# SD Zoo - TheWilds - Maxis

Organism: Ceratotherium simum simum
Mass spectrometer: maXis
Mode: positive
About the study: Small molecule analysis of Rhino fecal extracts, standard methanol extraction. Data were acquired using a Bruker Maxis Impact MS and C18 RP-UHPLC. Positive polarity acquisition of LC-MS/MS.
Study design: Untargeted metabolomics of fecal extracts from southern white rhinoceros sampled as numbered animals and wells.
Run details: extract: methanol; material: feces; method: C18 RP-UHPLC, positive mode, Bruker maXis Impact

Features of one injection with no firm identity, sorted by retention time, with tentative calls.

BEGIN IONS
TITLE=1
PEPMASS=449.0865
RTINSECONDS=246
109.064 4
109.102 4
121.103 5
133.068 4
156.048 5
183.066 4
214.028 4
255.067 5 C15H11O4+
263.082 4
285.165 4
291.075 4
323.059 4
375.093 5
385.067 15
386.088 5
387.088 5 C23H15O6+ loss of CH2O3
403.081 100 C23H15O7+ loss of CH2O2
404.083 27
405.084 4
428.274 4
428.306 4
447.273 6
END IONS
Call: Best ion formula, uncertain: C24H17O9+. This scan alone may not settle the call. (p = 0.66)

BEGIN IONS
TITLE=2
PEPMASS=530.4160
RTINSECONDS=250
86.095 2
128.107 15 C7H14NO+
129.111 2
140.148 2
183.151 2 C10H19N2O+
209.092 2
213.199 6
214.201 3
230.224 9 C12H28N3O+
231.232 2
256.203 7 C13H26N3O2+
272.235 6 C14H30N3O2+
298.247 5
350.266 2 C16H36N3O5+
421.342 4
457.368 2 C25H49N2O5+ loss of C3H7NO
494.394 27
495.391 7
496.401 2
512.406 13 C28H54N3O5+ loss of H2O
513.410 4
530.418 100 C28H56N3O6+ (precursor)
END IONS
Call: Likely formula C28H55N3O6 ([M+H]+, ion C28H56N3O6+). (p = 0.87)

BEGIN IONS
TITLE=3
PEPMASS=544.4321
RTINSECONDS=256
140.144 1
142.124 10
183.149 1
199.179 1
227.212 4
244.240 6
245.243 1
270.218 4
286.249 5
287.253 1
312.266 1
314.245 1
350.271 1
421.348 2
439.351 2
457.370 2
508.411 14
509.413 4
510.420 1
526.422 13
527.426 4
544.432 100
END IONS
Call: Mass differences fit H2O to 526.422, 2 H2O to 508.411. Low-mass fragments fit 140.144 C9H18N+.

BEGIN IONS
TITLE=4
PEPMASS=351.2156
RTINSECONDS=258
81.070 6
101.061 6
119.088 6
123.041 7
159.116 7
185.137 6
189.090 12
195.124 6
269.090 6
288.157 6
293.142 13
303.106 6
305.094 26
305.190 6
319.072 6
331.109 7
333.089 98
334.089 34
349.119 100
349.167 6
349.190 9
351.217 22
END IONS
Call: Low-mass fragments fit 81.070 C6H9+.

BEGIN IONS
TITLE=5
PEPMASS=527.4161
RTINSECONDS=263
100.077 24 C5H10NO+
114.093 3 C6H12NO+
154.130 2
171.115 2
171.151 23 C9H19N2O+
172.154 3
181.084 3 C5H13N2O5+
195.102 2 C11H15O3+
237.113 2
269.237 2
280.227 4
287.244 5 C14H31N4O2+
298.240 19 C17H32NO3+
299.236 2 C16H31N2O3+
411.321 6 C23H43N2O4+
428.352 5 C23H46N3O4+ loss of C5H9NO
467.393 2
509.410 6 C28H53N4O4+ loss of H2O
510.406 4
511.410 2
525.436 6
527.417 100 C28H55N4O5+ (precursor)
END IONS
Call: Likely formula C28H54N4O5 ([M+H]+, ion C28H55N4O5+). This scan alone may not settle the call. (p = 0.83)

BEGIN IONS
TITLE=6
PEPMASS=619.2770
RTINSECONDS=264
122.062 12 C7H8NO+
140.071 50 C7H10NO2+
148.077 59 C9H10NO+
287.139 91 C16H19N2O3+
288.144 14
289.155 81 C16H21N2O3+
290.159 14
331.954 17
393.972 17
413.975 12
415.974 12
434.208 33 C25H28N3O4+
435.213 31 C22H31N2O7+
455.989 18
460.191 16
461.194 19 C23H29N2O8+
475.994 25
477.990 36
540.007 100
558.016 31
575.285 14
601.267 14 C33H37N4O7+ loss of H2O
END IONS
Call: Likely formula C33H38N4O8 ([M+H]+, ion C33H39N4O8+). Likely class: Tetrapyrroles and derivatives. (p = 0.92).
Candidates for C33H38N4O8 [M+H]+, with the chance of each: C=CC1=C(C)C(Cc2[nH]c(C3c4[nH]c(CC5NC(=O)C(C)=C5CCO)c(C)c4C(=O)C3C(=O)O)c(CCC(=O)O)c2C)NC1=O (in silico), p=0.20; other, p=0.80

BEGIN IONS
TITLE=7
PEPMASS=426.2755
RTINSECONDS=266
83.088 4
86.098 2
122.097 12 C8H12N+
126.093 7
136.114 3
150.094 4
178.086 2
179.105 2
180.102 3
237.113 3
241.170 3
271.149 2
272.153 10
273.155 4
284.164 2
285.158 2
286.163 2
300.184 15 C18H24N2O2+•
301.192 100 C18H25N2O2+
302.195 22
303.201 3
426.275 57 C25H36N3O3+ (precursor)
END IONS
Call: Best ion formula, uncertain: C25H36N3O3+. (p = 0.69)

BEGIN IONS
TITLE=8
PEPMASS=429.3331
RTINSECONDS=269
86.097 44 C5H12N+
95.088 9
103.124 17 C5H15N2+
123.046 10
133.102 12 C10H13+
147.117 10 C11H15+
159.118 11 C12H15+
165.092 39 C10H13O2+
179.106 24
227.181 12 C17H23+
263.202 14
290.212 14
291.195 32
301.192 15
302.198 11 C15H28NO5+
376.291 13
393.311 61 C23H41N2O3+ loss of 2 H2O
394.314 21
411.322 100 C23H43N2O4+ loss of H2O
412.328 23
427.273 13
429.331 26 C23H45N2O5+ (precursor)
END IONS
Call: Likely formula C23H44N2O5 ([M+H]+, ion C23H45N2O5+). (p = 0.73)

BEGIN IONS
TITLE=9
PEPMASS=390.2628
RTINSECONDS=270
123.083 5
161.096 7 C11H13O+
175.025 4
184.123 5
201.131 5
227.141 5
272.200 56
273.200 9
285.187 5 C19H25O2+
290.213 18 C18H28NO2+
390.265 100 C23H36NO4+ (precursor)
END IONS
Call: Best ion formula, uncertain: C23H36NO4+. (p = 0.59)

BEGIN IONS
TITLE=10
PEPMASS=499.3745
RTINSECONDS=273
100.076 4 C5H10NO+
114.128 5 C7H16N+
128.072 4 C6H10NO2+
154.087 10 C8H12NO2+
156.102 9 C8H14NO2+
170.118 4 C9H16NO2+
172.098 15 C8H14NO3+
225.160 7 C12H21N2O2+
243.170 16
245.189 4
293.212 46 C18H29O3+
294.216 7
392.279 10
410.292 5 C23H40NO5+ loss of C4H11NO
428.301 12 C23H42NO6+ loss of C4H9N
463.355 15 C27H47N2O4+ loss of 2 H2O
464.358 5
465.370 22
466.373 6
481.368 11 C27H49N2O5+ loss of H2O
483.377 4
499.375 100 C27H51N2O6+ (precursor)
END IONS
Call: Best ion formula, uncertain: C27H51N2O6+. (p = 0.76)

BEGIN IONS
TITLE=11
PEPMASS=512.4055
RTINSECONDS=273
114.091 14 C6H12NO+
126.129 17 C8H16N+
142.124 42 C8H16NO+
169.135 8 C9H17N2O+
170.117 8
185.166 7 C10H21N2O+
193.082 7 C6H13N2O5+
198.089 7 C8H12N3O3+
199.179 20
237.108 6
239.178 10 C13H23N2O2+
254.220 7
257.189 24 C13H25N2O3+
259.201 8
267.123 8
272.235 39 C14H30N3O2+
277.147 6
293.212 10 C18H29O3+
301.132 8
477.370 32 C28H49N2O4+ loss of H2O + NH3
494.401 7
512.406 100 C28H54N3O5+ (precursor)
END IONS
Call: Best ion formula, uncertain: C28H54N3O5+. (p = 0.57)

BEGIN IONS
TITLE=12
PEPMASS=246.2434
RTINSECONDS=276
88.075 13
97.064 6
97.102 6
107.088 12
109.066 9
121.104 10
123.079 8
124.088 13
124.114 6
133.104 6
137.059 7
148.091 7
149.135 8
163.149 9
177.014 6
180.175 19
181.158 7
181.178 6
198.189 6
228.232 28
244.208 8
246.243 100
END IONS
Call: Ion formula C14H32NO2+; adduct and structure open.

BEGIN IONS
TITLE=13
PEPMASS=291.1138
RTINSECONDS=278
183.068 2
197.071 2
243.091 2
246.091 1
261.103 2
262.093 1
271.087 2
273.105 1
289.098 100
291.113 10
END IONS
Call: Best ion formula, uncertain: C18H15N2O2+.

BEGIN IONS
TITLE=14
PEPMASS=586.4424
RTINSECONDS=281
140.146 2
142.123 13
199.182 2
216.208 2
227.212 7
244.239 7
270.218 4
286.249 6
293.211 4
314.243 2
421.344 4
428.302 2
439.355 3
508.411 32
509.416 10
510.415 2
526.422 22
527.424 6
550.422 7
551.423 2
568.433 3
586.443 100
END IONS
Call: Tentative formulas, best first: C31H60N3O7+ 0.46. Mass differences fit H2O to 568.433, 2 H2O to 550.422, C2H4O2 to 526.422.

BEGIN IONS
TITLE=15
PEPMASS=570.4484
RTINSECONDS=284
137.057 2 C3H9N2O4+
142.123 12 C8H16NO+
157.170 2
227.214 4 C13H27N2O+
228.218 2
237.110 2
244.239 16 C13H30N3O+
245.244 4
255.186 2 C17H23N2+
286.247 4
314.245 7 C16H32N3O3+
315.247 3
376.285 2
465.370 5 C27H49N2O4+
466.374 2
483.375 2
534.426 3 C31H56N3O4+ loss of 2 H2O
552.439 30 C31H58N3O5+ loss of H2O
553.438 13
554.446 4
568.431 2
570.447 100 C31H60N3O6+ (precursor)
END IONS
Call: Best ion formula, uncertain: C31H60N3O6+. (p = 0.51)

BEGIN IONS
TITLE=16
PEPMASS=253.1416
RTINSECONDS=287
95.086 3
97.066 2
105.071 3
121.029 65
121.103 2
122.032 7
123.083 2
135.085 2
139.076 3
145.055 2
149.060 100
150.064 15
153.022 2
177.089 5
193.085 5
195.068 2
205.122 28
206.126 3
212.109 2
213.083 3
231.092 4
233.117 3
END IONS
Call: Ion formula C12H22NaO4+; adduct and structure open. Another ion of the same compound would help confirm this.

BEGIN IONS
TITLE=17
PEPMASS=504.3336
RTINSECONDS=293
109.103 4 C8H13+
147.117 7 C11H15+
159.119 4
175.147 5
187.150 6 C14H19+
203.145 4 C14H19O+
205.160 11 C14H21O+
223.169 5 C14H23O2+
229.125 7 C15H17O2+
386.270 7 C24H36NO3+
387.273 4 C28H35O+
404.282 13 C24H38NO4+
405.279 4 C28H37O2+ loss of CH9NO4
423.362 5
441.373 4
467.316 5
468.322 4
485.325 6
486.328 4
501.388 9
502.400 4
504.334 100 C29H46NO6+ (precursor)
END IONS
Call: Best ion formula, uncertain: C29H46NO6+. (p = 0.79)

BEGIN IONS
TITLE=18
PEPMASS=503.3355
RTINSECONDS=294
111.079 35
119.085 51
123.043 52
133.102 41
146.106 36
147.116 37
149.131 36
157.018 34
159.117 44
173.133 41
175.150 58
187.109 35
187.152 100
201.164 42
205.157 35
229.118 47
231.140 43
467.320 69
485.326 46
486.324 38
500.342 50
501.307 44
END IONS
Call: Best ion formula, uncertain: C30H47O6+.

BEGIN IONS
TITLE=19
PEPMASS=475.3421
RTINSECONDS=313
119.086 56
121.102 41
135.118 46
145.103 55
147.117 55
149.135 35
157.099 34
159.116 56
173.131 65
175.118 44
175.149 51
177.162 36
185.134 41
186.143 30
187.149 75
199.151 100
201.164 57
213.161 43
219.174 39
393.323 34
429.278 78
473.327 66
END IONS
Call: Best ion formula, uncertain: C29H47O5+.

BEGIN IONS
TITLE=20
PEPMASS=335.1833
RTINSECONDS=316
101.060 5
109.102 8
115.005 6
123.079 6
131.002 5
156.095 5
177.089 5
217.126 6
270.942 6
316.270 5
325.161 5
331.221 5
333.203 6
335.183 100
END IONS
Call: Best ion formula, uncertain: C17H28NaO5+. This scan alone may not settle the call.

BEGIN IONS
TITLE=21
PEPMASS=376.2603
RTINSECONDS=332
125.072 3 C6H9N2O+
126.057 3 C6H8NO2+
153.024 1
191.119 1
208.145 5 C11H18N3O+
209.129 15 C11H17N2O2+
210.112 3
218.128 6
219.114 2 C12H15N2O2+
260.154 1
274.188 2
275.175 11 C16H23N2O2+ (piece *c1cc(NC(=O)C(C)(C)C)cc(NC(=O)C(C)(C)C)c1)
276.178 2
292.202 25 C16H26N3O2+ (piece *Nc1cc(NC(=O)C(C)(C)C)cc(NC(=O)C(C)(C)C)c1)
293.188 13 C16H25N2O3+ loss of C5H9N
294.191 4
302.188 28 C17H24N3O2+ loss of C4H10O
303.190 6
343.229 1
358.252 3 C21H32N3O2+ loss of H2O
359.254 1
376.260 100 C21H34N3O3+ (precursor)
END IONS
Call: Likely CC(C)(C)C(=O)Nc1cc(NC(=O)C(C)(C)C)cc(NC(=O)C(C)(C)C)c1 (C21H33N3O3, [M+H]+). Likely class: Benzene and substituted derivatives. (p = 0.71).
Candidates for C21H33N3O3 [M+H]+, with the chance of each: CC(C)(C)C(=O)Nc1cc(NC(=O)C(C)(C)C)cc(NC(=O)C(C)(C)C)c1, p=0.71; other, p=0.29

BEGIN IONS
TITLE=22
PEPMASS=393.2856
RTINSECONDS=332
149.064 1
209.127 7
210.131 1
218.127 1
219.132 1
249.114 1
275.175 2
292.203 6 C16H26N3O2+
293.185 7
294.185 2
302.187 12
303.189 3
358.249 5 C21H32N3O2+ loss of H2O + NH3
376.212 2
376.260 100 C21H34N3O3+ loss of NH3
377.265 21
378.267 2
END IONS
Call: Tentatively CC(C)(C)C(=O)Nc1cc(NC(=O)C(C)(C)C)cc(NC(=O)C(C)(C)C)c1 (C21H33N3O3, [M+NH4]+). Likely class: Benzene and substituted derivatives. (p = 0.67).
Candidates for C21H33N3O3 [M+NH4]+, with the chance of each: CC(C)(C)C(=O)Nc1cc(NC(=O)C(C)(C)C)cc(NC(=O)C(C)(C)C)c1, p=0.67; N-[3,5-bis(2-methylbutanoylamino)phenyl]-2-methylbutanamide, CCC(C)C(=O)Nc1cc(NC(=O)C(C)CC)cc(NC(=O)C(C)CC)c1, p=0.05; other, p=0.28
